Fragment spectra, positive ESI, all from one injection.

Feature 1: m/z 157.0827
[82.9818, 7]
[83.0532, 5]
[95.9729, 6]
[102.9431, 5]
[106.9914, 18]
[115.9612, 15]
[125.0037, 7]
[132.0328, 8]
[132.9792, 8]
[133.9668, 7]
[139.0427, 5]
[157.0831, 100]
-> Best ion formula, uncertain: C6H14NaO3+. The call may need more than this one scan. RT 36 s.

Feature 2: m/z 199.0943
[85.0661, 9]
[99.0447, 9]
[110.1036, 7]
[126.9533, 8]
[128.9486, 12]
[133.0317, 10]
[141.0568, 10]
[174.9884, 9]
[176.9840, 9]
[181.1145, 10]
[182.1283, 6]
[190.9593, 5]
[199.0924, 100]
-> Ion formula C8H16NaO4+; adduct and structure open. Another ion of the same compound would help confirm this. RT 42 s.

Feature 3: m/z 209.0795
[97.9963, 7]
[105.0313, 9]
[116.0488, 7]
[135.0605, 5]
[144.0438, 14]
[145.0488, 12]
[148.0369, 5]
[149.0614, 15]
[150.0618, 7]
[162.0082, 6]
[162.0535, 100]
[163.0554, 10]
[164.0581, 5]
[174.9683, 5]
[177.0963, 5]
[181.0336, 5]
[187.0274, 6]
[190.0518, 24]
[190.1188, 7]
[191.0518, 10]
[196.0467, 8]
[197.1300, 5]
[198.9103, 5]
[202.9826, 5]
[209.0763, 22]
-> Best ion formula, uncertain: C11H13O4+. This scan alone may not settle the call. Much of the strong signal is not assigned to this ion. RT 45 s.

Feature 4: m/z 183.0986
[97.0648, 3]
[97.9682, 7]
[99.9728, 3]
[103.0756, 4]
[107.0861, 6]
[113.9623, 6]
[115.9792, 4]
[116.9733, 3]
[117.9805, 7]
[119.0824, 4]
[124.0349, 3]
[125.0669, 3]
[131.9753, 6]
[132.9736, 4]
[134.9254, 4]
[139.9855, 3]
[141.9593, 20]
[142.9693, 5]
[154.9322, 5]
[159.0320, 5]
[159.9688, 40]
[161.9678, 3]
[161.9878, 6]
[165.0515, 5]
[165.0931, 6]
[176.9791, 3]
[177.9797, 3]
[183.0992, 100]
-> Reads as inorganic or metal-containing ion. This scan alone may not settle the call. Confidence 0.77. RT 53 s.

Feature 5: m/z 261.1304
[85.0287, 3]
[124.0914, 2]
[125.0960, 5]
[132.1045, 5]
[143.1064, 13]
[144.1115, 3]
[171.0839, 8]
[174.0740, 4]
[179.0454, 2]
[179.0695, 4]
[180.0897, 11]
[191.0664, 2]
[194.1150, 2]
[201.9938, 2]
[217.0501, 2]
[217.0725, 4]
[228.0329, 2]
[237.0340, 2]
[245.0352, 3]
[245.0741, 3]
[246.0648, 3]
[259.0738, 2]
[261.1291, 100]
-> Best ion formula, uncertain: C10H22NaO6+. Another ion of the same compound would help confirm this. RT 58 s.

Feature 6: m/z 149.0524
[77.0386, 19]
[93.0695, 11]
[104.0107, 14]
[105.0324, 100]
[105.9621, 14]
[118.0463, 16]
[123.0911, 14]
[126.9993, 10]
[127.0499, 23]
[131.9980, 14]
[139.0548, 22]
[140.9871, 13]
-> Formula: undetermined. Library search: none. RT 60 s.

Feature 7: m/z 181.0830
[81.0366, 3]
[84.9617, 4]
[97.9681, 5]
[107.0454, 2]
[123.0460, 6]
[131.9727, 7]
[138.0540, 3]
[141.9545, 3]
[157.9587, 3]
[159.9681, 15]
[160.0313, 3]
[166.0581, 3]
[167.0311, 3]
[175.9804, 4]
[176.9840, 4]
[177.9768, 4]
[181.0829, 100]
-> Reads as inorganic or metal-containing ion. This scan alone may not settle the call. Confidence 0.74. RT 63 s.

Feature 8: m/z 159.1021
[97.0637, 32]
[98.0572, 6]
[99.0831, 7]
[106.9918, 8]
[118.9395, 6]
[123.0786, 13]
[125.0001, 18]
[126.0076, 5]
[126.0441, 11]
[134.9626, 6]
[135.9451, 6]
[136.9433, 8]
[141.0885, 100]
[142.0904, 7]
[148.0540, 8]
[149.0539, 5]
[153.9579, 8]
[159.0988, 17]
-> Ion formula C8H15O3+; adduct and structure open. This scan alone may not settle the call. RT 66 s.

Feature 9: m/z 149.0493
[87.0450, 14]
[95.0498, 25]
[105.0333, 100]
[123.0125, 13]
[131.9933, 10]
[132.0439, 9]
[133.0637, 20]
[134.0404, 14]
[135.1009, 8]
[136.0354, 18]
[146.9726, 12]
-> Low-mass fragments fit 95.0498 C6H7O+. Formula: undetermined. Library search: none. RT 69 s.

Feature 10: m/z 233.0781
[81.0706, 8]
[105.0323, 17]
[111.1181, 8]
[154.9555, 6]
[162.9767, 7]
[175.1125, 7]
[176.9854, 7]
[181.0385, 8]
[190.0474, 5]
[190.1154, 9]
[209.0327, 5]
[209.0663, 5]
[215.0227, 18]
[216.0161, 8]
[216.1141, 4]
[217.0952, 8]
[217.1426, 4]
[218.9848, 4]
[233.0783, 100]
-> Best ion formula, uncertain: C11H14NaO4+. This scan alone may not settle the call. RT 72 s.

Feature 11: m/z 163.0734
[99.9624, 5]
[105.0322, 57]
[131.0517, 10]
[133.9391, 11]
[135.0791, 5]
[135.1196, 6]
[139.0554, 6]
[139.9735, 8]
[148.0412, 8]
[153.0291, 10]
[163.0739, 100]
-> Best ion formula, uncertain: C8H12NaO2+. This scan alone may not settle the call. RT 73 s.

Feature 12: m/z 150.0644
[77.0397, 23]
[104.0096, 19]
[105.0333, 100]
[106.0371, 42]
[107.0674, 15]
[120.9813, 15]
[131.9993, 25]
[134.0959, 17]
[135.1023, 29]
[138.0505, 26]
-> Formula: undetermined. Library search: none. RT 77 s.

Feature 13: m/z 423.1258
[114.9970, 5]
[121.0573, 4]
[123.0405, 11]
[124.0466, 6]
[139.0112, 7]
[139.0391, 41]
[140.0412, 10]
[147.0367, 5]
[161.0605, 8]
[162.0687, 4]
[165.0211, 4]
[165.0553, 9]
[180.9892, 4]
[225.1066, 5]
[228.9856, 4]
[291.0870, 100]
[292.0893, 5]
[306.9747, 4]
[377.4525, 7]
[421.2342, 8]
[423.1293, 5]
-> Tentatively Oc1ccc(C2Oc3cc(OC4OCC(O)C(O)C4O)cc(O)c3CC2O)cc1O or a related isomer (C20H22O10, [M+H]+). This scan alone may not settle the call. Confidence 0.60. RT 82 s.
Possible structures for C20H22O10 [M+H]+ (probability): Oc1ccc(C2Oc3cc(OC4OCC(O)C(O)C4O)cc(O)c3CC2O)cc1O, p=25%; OCC1OC(Oc2cc(O)c3c(c2)OC(c2ccc(O)c(O)c2)C(O)C3)C(O)C1O, p=10%; Oc1cc(O)c2c(c1)OC(c1ccc(O)c(O)c1)C(OC1OCC(O)C(O)C1O)C2, p=4%; OCC1OC(OC2Cc3c(O)cc(O)cc3OC2c2ccc(O)c(O)c2)C(O)C1O, p=3%; other, p=58%
Fragment ions: m/z 423.1293 C20H23O10+ precursor; m/z 291.0870 C15H15O6+; m/z 165.0553 C9H9O3+; m/z 161.0605 C10H9O2+; m/z 139.0391 C7H7O3+

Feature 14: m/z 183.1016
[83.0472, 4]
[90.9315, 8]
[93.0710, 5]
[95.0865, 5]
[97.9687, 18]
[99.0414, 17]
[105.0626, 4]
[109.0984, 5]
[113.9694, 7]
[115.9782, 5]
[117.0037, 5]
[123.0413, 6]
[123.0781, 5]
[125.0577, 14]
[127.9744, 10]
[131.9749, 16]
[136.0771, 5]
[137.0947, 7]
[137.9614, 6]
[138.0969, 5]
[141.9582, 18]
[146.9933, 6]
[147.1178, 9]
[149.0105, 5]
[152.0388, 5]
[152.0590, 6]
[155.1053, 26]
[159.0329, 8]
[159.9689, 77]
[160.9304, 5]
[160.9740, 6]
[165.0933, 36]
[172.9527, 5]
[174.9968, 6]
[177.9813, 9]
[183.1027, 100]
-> Best ion formula, uncertain: C10H15O3+. Much of the strong signal is not assigned to this ion. RT 89 s.

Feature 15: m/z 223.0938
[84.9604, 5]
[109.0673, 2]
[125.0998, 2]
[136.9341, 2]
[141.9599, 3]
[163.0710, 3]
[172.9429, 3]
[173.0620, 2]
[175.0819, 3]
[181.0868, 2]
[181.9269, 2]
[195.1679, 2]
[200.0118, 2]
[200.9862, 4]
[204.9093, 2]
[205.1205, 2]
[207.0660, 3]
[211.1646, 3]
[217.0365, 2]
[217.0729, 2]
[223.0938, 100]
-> Best ion formula, uncertain: C10H16NaO4+. This scan alone may not settle the call. RT 92 s.

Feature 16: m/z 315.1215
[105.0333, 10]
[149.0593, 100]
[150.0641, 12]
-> Likely Diethylene glycol dibenzoate, O=C(OCCOCCOC(=O)c1ccccc1)c1ccccc1 (C18H18O5, [M+H]+). This scan alone may not settle the call. Confidence 0.82. RT 95 s.
Possible structures for C18H18O5 [M+H]+ (probability): Diethylene glycol dibenzoate, O=C(OCCOCCOC(=O)c1ccccc1)c1ccccc1, p=82%; other, p=18%
Fragment ions: m/z 149.0593 C9H9O2+; m/z 105.0333 C7H5O+ benzoyl

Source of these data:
Species: Homo sapiens
Mass spectrometer: maXis
Study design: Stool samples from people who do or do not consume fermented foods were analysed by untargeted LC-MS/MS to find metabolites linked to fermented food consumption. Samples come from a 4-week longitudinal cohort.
Material: feces
Data set: Danone fermentation study
